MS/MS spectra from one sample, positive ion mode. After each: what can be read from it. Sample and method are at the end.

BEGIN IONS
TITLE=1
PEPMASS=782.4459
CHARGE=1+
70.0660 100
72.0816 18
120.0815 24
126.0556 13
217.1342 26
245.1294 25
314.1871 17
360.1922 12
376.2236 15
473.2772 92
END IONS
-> Tentative composition C40H60N7O9+. (p = 0.68). tR 742 s.
Peak formulas, by exact mass: 376.2236 = C20H30N3O4+; 314.1871 = C18H24N3O2+; 245.1294 = C14H17N2O2+; 217.1342 = C13H17N2O+; 126.0556 = C6H8NO2+; 120.0815 = C8H10N+; 72.0816 = C4H10N+; 70.0660 = C4H8N+

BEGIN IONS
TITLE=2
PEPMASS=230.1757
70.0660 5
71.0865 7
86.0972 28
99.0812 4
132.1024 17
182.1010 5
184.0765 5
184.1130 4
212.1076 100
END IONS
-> Ion C12H24NO3+, likely [M+H]+ of C12H23NO3; structure open. Much of the strong signal is not assigned to this ion. tR 729 s.

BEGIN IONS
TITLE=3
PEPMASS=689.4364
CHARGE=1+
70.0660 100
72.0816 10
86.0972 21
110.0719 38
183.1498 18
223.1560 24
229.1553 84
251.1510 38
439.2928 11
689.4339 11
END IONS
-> Tentative composition C34H57N8O7+. This spectrum alone may not be enough to confirm it. (p = 0.67). tR 706 s.
Structure candidates for C34H56N8O7 [M+H]+, most likely first: CC(C)CC(N)C(=O)NC(Cc1cnc[nH]1)C(=O)NC(CC(C)C)C(=O)N1CCCC1C(=O)NC(CC(C)C)C(=O)N1CCCC1C(=O)O: 39%; something else: 61%
Peak formulas, by exact mass: 689.4339 = C34H57N8O7+ precursor; 439.2928 = C22H39N4O5+; 251.1510 = C12H19N4O2+; 229.1553 = C11H21N2O3+; 223.1560 = C11H19N4O+; 183.1498 = C10H19N2O+; 110.0719 = C5H8N3+; 86.0972 = C5H12N+; 72.0816 = C4H10N+; 70.0660 = C4H8N+

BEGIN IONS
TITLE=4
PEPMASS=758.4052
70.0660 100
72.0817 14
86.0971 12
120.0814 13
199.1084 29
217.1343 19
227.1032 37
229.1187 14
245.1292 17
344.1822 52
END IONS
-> Low-mass fragments fit 120.0814 C8H10N+, 86.0971 C5H12N+. No confident formula. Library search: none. tR 756 s.

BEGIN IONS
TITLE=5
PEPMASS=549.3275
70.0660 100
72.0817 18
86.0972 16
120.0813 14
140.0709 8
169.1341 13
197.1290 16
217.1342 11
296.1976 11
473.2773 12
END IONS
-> Low-mass fragments fit 169.1341 C9H17N2O+, 140.0709 C7H10NO2+, 120.0813 C8H10N+, 86.0972 C5H12N+. Commonly read as 86.0972 (leucine or isoleucine immonium), though other structures fit. No confident formula. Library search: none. tR 697 s.

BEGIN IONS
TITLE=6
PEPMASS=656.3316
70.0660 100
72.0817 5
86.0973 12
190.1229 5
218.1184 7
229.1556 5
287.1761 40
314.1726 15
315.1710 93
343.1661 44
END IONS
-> Tentatively CCCCC(NC(=O)C1CCCN1C(=O)C(CCCC)NC(C)=O)C(=O)NC(CC(=O)O)C(=O)Nc1ccc2c(C)cc(=O)oc2c1 or a related isomer (C33H45N5O9, [M+H]+). (p = 0.66). tR 734 s.
Structure candidates for C33H45N5O9 [M+H]+, most likely first: CCCCC(NC(=O)C1CCCN1C(=O)C(CCCC)NC(C)=O)C(=O)NC(CC(=O)O)C(=O)Nc1ccc2c(C)cc(=O)oc2c1: 66%; something else: 34%
Peak formulas, by exact mass: 343.1661 = C19H23N2O4+; 315.1710 = C18H23N2O3+; 314.1726 = C14H24N3O5+; 287.1761 = C17H23N2O2+; 229.1556 = C11H21N2O3+; 218.1184 = C13H16NO2+; 190.1229 = C12H16NO+; 86.0973 = C5H12N+; 72.0817 = C4H10N+; 70.0660 = C4H8N+

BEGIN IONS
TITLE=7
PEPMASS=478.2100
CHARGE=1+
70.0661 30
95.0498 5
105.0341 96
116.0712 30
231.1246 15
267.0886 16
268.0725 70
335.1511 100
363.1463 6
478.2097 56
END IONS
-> Tentative composition C25H28N5O5+. Class: Carboxylic acids and derivatives. (p = 0.58). tR 800 s.
Peak formulas, by exact mass: 478.2097 = C25H28N5O5+ precursor; 363.1463 = C20H19N4O3+ loss of C5H9NO2; 335.1511 = C19H19N4O2+ loss of C6H9NO3; 268.0725 = C14H10N3O3+; 267.0886 = C14H11N4O2+; 116.0712 = C5H10NO2+; 105.0341 = C7H5O+; 95.0498 = C6H7O+; 70.0661 = C4H8N+

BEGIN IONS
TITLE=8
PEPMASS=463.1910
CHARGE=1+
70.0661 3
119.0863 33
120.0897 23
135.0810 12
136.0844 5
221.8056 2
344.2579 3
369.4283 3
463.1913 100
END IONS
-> Candidate ion formulas, none certain: C23H31N2O6S+, score 0.57. Top candidate: [M+H]+ of C23H30N2O6S. Assuming C23H31N2O6S+: fragment formulas: 135.0810 C9H11O+, 119.0863 C9H11+, 70.0661 C4H8N+. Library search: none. tR 826 s.

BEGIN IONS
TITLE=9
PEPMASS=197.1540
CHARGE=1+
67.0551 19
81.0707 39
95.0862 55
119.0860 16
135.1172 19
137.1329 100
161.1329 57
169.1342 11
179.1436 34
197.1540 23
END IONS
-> Mass differences fit H2O to 179.1436, 2 H2O to 161.1329, C2H4O2 to 137.1329. Low-mass fragments fit 169.1342 C9H17N2O+, 137.1329 C10H17+, 135.1172 C10H15+, 95.0862 C7H11+, 81.0707 C6H9+. No confident formula. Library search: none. tR 765 s.

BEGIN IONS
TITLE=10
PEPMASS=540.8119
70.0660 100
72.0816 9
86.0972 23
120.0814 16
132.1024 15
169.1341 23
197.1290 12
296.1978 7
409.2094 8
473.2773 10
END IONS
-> Low-mass fragments fit 169.1341 C9H17N2O+, 132.1024 C6H14NO2+, 120.0814 C8H10N+, 86.0972 C5H12N+. Commonly read as 120.0814 (phenylalanine immonium), 86.0972 (leucine or isoleucine immonium), though other structures fit. No confident formula. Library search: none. tR 769 s.

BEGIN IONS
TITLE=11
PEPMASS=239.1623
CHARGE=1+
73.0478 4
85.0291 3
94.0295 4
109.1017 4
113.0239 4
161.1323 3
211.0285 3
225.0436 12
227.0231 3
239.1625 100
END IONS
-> Reads as siloxane background ion. A better scan would help confirm this. (p = 0.93). tR 812 s.

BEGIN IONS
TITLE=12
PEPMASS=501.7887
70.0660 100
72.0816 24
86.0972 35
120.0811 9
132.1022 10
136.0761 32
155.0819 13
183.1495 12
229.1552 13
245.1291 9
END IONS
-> Low-mass fragments fit 155.0819 C7H11N2O2+, 136.0761 C8H10NO+, 132.1022 C6H14NO2+, 120.0811 C8H10N+, 86.0972 C5H12N+. Commonly read as 136.0761 (tyrosine immonium), 86.0972 (leucine or isoleucine immonium), though other structures fit. No confident formula. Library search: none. tR 707 s.

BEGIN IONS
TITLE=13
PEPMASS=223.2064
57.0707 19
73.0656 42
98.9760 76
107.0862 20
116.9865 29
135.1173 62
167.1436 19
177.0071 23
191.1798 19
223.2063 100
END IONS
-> Composition C15H27O+; not identified further. (p = 1.00). tR 842 s.
Peak formulas, by exact mass: 223.2063 = C15H27O+ precursor; 191.1798 = C14H23+ loss of CH4O; 167.1436 = C11H19O+ loss of C4H8; 135.1173 = C10H15+ loss of C5H12O; 107.0862 = C8H11+ loss of C7H16O; 73.0656 = C4H9O+ loss of C11H18; 57.0707 = C4H9+ loss of C11H18O

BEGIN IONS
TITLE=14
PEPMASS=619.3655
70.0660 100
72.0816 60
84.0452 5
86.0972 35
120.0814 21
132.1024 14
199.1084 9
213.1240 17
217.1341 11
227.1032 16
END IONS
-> Low-mass fragments fit 132.1024 C6H14NO2+, 120.0814 C8H10N+, 86.0972 C5H12N+. Commonly read as 120.0814 (phenylalanine immonium), 86.0972 (leucine or isoleucine immonium), though other structures fit. No confident formula. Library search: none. tR 691 s.

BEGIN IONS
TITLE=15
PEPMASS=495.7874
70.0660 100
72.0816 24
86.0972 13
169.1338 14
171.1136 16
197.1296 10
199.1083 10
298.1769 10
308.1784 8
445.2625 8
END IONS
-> Low-mass fragments fit 171.1136 C8H15N2O2+, 169.1338 C9H17N2O+, 86.0972 C5H12N+. No confident formula. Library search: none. tR 691 s.

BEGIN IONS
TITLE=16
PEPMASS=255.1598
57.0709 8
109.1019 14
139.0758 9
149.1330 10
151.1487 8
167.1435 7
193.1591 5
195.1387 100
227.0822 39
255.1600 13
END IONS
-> Ion C14H23O4+, likely [M+H]+ of C14H22O4; structure open. (p = 0.89). tR 729 s.
Peak formulas, by exact mass: 255.1600 = C14H23O4+ precursor; 195.1387 = C12H19O2+ loss of C2H4O2; 193.1591 = C13H21O+ loss of CH2O3; 167.1435 = C11H19O+ loss of C3H4O3; 151.1487 = C11H19+ loss of C3H4O4; 149.1330 = C11H17+ loss of C3H6O4; 139.0758 = C8H11O2+ loss of C6H12O2; 109.1019 = C8H13+ loss of C6H10O4; 57.0709 = C4H9+ loss of C10H14O4

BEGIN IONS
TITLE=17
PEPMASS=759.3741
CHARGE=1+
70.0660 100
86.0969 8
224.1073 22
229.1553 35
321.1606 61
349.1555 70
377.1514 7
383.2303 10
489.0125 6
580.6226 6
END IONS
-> Low-mass fragments fit 86.0969 C5H12N+. No confident formula. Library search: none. tR 783 s.

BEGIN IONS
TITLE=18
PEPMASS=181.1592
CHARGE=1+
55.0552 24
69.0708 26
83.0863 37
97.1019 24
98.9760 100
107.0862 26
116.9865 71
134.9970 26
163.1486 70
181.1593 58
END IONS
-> Composition C12H21O+; not identified further. (p = 1.00). tR 827 s.
Peak formulas, by exact mass: 181.1593 = C12H21O+ precursor; 163.1486 = C12H19+ loss of H2O; 107.0862 = C8H11+ loss of C4H10O; 97.1019 = C7H13+ loss of C5H8O; 83.0863 = C6H11+ loss of C6H10O; 69.0708 = C5H9+ loss of C7H12O; 55.0552 = C4H7+ loss of C8H14O

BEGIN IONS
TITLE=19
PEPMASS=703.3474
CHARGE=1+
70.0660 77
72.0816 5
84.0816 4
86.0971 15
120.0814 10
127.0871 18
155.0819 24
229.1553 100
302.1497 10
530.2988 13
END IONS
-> Low-mass fragments fit 155.0819 C7H11N2O2+, 127.0871 C6H11N2O+, 120.0814 C8H10N+, 86.0971 C5H12N+. No confident formula. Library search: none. tR 696 s.

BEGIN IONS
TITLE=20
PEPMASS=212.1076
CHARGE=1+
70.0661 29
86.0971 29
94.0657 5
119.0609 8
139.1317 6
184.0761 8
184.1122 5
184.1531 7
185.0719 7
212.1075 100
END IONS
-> Ion C14H14NO+, likely [M+H]+ of C14H13NO; structure open. tR 726 s.

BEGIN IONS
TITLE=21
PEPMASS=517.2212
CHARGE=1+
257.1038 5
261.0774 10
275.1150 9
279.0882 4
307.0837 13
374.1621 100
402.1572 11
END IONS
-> No confident formula. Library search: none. tR 818 s.

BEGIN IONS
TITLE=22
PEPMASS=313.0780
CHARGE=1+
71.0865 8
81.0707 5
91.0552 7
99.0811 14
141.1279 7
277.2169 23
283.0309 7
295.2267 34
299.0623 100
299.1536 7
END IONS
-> Reads as siloxane background ion. A better scan would help confirm this. (p = 0.93). tR 864 s.

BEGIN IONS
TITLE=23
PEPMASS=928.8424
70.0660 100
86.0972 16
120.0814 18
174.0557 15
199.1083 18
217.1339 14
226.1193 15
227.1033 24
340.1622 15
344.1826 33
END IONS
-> Low-mass fragments fit 120.0814 C8H10N+, 86.0972 C5H12N+. Commonly read as 120.0814 (phenylalanine immonium), 86.0972 (leucine or isoleucine immonium), though other structures fit. No confident formula. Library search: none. tR 821 s.

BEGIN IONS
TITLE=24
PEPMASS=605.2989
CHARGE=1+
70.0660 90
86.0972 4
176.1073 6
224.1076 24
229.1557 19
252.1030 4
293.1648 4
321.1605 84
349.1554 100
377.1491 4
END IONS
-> Tentative composition C33H41N4O7+. This spectrum alone may not be enough to confirm it. (p = 0.76). tR 798 s.
Peak formulas, by exact mass: 349.1554 = C21H21N2O3+; 321.1605 = C20H21N2O2+; 229.1557 = C11H21N2O3+; 224.1076 = C15H14NO+; 176.1073 = C11H14NO+; 70.0660 = C4H8N+

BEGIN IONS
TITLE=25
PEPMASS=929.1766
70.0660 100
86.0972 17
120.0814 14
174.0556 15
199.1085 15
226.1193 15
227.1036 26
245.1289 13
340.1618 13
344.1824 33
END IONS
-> Low-mass fragments fit 120.0814 C8H10N+, 86.0972 C5H12N+. Commonly read as 86.0972 (leucine or isoleucine immonium), though other structures fit. No confident formula. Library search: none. tR 821 s.

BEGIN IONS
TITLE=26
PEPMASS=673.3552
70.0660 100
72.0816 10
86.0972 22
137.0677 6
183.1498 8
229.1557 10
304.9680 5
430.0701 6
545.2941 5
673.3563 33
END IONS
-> Tentative composition C31H50N6NaO9+. This ion alone may not settle the call. (p = 0.75). tR 739 s.
Peak formulas, by exact mass: 673.3563 = C31H50N6NaO9+ precursor; 229.1557 = C11H21N2O3+; 183.1498 = C10H19N2O+; 86.0972 = C5H12N+; 72.0816 = C4H10N+; 70.0660 = C4H8N+

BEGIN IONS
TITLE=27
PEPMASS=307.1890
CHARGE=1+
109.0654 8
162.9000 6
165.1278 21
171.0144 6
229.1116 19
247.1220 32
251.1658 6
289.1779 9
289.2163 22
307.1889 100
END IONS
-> Composition C16H28NaO4+; not identified further. This ion alone may not settle the call. tR 888 s.

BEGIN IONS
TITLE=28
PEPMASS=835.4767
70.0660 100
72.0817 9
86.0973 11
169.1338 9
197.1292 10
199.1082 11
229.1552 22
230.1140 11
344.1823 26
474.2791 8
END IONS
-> Low-mass fragments fit 169.1338 C9H17N2O+. No confident formula. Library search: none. tR 704 s.

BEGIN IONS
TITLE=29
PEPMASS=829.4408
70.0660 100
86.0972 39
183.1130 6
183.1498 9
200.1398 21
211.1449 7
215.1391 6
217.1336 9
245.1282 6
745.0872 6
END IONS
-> Low-mass fragments fit 86.0972 C5H12N+. Commonly read as 86.0972 (leucine or isoleucine immonium), though other structures fit. No confident formula. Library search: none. tR 731 s.

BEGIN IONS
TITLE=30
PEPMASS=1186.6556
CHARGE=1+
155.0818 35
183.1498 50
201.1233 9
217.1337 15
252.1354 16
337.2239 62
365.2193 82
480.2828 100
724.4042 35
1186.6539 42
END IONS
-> Low-mass fragments fit 155.0818 C7H11N2O2+. No confident formula. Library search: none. tR 692 s.

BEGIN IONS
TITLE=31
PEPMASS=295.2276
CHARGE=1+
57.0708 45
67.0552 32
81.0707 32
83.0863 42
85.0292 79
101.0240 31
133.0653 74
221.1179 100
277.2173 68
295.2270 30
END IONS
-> Composition C18H31O3+; not identified further. (p = 1.00). tR 832 s.
Peak formulas, by exact mass: 295.2270 = C18H31O3+ precursor; 277.2173 = C18H29O2+ loss of H2O; 133.0653 = C9H9O+ loss of C9H22O2; 101.0240 = C4H5O3+ loss of C14H26; 85.0292 = C4H5O2+; 83.0863 = C6H11+; 81.0707 = C6H9+; 67.0552 = C5H7+; 57.0708 = C4H9+

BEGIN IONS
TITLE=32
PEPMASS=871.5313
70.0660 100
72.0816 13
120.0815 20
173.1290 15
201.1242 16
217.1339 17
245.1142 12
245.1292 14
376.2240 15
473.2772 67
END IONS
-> Low-mass fragments fit 173.1290 C8H17N2O2+, 120.0815 C8H10N+. Commonly read as 120.0815 (phenylalanine immonium), though other structures fit. No confident formula. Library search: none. tR 725 s.

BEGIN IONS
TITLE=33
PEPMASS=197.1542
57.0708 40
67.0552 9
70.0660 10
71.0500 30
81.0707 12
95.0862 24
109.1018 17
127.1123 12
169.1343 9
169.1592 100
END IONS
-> Tentatively 5-oxododecanoic Acid, CCCCCCCC(=O)CCCC(=O)O or a related isomer (C12H22O3, [M+H-H2O]+). (p = 0.51). tR 809 s.
Structure candidates for C12H22O3 [M+H-H2O]+, most likely first: 5-oxododecanoic Acid, CCCCCCCC(=O)CCCC(=O)O: 43%; 4-keto lauric acid, CCCCCCCCC(=O)CCC(=O)O: 3%; something else: 54%
Peak formulas, by exact mass: 169.1592 = C11H21O+ loss of CO; 127.1123 = C8H15O+ loss of C4H6O; 109.1018 = C8H13+ loss of C4H8O2; 95.0862 = C7H11+ loss of C5H10O2; 81.0707 = C6H9+ loss of C6H12O2; 71.0500 = C4H7O+ loss of C8H14O; 67.0552 = C5H7+ loss of C7H14O2; 57.0708 = C4H9+ loss of C8H12O2

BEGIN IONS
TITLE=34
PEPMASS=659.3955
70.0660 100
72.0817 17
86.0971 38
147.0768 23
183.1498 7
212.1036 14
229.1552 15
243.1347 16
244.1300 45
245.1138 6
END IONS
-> Low-mass fragments fit 147.0768 C5H11N2O3+, 86.0971 C5H12N+. Commonly read as 86.0971 (leucine or isoleucine immonium), though other structures fit. No confident formula. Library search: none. tR 709 s.

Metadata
Organism or sample type: Rahnella aquatilis
Mass spectrometer: Q Exactive
Preparation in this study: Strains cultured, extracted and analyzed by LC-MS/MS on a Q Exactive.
Sample metadata: strain: DSM 4594
Title: Tiny Earth JGI strains Batch 1
